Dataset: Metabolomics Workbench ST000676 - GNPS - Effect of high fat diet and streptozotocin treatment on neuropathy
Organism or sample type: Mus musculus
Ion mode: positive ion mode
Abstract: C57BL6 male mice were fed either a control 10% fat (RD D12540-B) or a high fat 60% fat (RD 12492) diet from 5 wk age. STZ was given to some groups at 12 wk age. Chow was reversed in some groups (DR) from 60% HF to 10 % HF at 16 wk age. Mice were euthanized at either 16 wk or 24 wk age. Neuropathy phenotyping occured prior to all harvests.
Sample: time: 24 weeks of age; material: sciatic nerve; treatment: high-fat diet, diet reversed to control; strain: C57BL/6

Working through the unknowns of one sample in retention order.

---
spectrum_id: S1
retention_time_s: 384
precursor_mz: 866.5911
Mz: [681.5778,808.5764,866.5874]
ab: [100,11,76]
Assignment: Ion formula C48H85NO10P+; adduct and structure open.

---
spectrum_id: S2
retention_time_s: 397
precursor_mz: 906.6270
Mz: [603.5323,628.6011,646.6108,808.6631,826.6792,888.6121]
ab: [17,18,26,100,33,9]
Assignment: Ion formula C48H92NO12S+; adduct and structure open.

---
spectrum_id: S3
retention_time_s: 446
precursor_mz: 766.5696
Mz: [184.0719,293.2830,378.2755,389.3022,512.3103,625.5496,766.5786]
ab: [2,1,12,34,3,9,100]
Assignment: Ion formula C44H81NO7P+; adduct and structure open.

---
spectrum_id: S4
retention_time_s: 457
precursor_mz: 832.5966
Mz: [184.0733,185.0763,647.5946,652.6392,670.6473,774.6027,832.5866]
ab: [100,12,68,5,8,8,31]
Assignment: Ion formula probably C47H88KNO6P+. This ion alone may not settle the call. Estimated probability 0.72.
Peak formulas, by exact mass: 670.6473: C45H84NO2+; 652.6392: C45H82NO+

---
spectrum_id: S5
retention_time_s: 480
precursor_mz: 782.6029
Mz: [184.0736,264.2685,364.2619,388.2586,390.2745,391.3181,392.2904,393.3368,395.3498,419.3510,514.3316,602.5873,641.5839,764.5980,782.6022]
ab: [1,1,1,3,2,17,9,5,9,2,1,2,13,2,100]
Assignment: Ion formula C45H85NO7P+; adduct and structure open. Likely class: Glycerophospholipids. Estimated probability 0.99.
Peak formulas, by exact mass: 782.6022: C45H85NO7P+ precursor; 764.5980: C45H83NO6P+ (loss of H2O); 641.5839: C43H77O3+; 602.5873: C40H76NO2+; 514.3316: C27H49NO6P+; 419.3510: C27H47O3+; 395.3498: C25H47O3+; 393.3368: C25H45O3+; 392.2904: C20H43NO4P+; 390.2745: C20H41NO4P+; 388.2586: C24H36O4+•; 264.2685: C18H34N+; 184.0736: C5H15NO4P+

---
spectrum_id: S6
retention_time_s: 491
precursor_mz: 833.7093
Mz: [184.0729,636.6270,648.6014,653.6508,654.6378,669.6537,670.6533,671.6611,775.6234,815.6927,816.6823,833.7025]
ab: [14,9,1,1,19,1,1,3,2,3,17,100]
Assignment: Mass differences fit NH3 to 816.6823, C6H10O5 to 671.6611. Formula: undetermined. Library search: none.

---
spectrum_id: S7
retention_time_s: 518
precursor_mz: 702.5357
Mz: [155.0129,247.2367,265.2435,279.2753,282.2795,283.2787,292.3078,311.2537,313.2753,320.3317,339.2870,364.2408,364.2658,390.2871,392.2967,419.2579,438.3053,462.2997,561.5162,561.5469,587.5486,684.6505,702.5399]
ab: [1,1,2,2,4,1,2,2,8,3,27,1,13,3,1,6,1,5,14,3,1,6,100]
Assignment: Ion formula C39H77NO7P+; adduct and structure open.

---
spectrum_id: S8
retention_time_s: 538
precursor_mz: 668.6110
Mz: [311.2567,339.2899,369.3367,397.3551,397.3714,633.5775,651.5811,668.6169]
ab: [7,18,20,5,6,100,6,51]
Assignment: Mass differences fit H2O + NH3 to 633.5775. Candidate ion formulas, none certain: C40H82N3O2S+, score 0.09. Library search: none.

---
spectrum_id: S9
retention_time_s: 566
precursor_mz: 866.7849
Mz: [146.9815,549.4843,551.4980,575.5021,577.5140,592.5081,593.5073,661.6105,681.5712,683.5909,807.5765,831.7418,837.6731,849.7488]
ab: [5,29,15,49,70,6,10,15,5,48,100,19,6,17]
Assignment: Ion formula probably C53H104NO7+. This scan alone may not settle the call.

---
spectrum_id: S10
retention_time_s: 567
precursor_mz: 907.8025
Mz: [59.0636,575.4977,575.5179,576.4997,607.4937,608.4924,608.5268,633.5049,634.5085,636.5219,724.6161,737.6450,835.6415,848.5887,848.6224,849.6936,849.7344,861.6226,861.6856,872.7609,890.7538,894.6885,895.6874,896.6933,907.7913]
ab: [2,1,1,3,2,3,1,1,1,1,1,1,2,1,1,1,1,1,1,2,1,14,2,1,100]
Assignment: Ion formula probably C55H107N2O7+. This ion alone may not settle the call.

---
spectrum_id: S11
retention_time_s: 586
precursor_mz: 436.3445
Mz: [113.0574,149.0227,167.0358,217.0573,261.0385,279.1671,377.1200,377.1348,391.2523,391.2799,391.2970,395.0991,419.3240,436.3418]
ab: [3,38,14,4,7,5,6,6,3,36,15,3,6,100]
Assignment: C26H46NO4+; most likely C26H42O4 as [M+NH4]+. No structure assigned.

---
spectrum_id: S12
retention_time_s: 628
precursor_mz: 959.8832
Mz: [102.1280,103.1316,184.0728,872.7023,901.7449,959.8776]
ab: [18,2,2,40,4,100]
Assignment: Ion formula probably C61H116NO6+. What was isolated is the M+1 isotope of that ion.

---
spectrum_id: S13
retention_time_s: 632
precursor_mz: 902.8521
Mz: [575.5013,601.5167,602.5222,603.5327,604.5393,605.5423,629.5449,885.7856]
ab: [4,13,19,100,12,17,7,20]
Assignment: Ion formula probably C58H112NO5+.
Peak formulas, by exact mass: 604.5393: C39H72O4+•; 603.5327: C39H71O4+; 575.5013: C37H67O4+

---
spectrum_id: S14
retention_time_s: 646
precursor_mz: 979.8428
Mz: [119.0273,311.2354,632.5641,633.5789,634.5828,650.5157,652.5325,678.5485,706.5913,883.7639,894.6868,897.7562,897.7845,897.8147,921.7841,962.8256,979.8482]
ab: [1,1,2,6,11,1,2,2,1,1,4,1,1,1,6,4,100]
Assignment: Ion formula probably C63H112NO6+. What was isolated is the M+1 isotope of that ion.

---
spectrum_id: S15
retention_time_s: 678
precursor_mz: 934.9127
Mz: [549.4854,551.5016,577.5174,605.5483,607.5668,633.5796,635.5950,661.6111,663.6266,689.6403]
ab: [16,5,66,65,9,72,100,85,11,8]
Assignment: Ion formula probably C60H120NO5+.

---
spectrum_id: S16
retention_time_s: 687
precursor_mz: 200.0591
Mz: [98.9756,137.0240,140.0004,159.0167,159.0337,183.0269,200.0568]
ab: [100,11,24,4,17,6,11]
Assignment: Probably not a sample metabolite as such: calcium adduct ion, CaC7H14NO3+. Estimated probability 0.58.

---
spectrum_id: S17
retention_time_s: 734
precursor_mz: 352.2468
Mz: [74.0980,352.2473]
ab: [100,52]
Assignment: Ion formula C20H34NO4+; adduct and structure open. This scan alone may not settle the call.
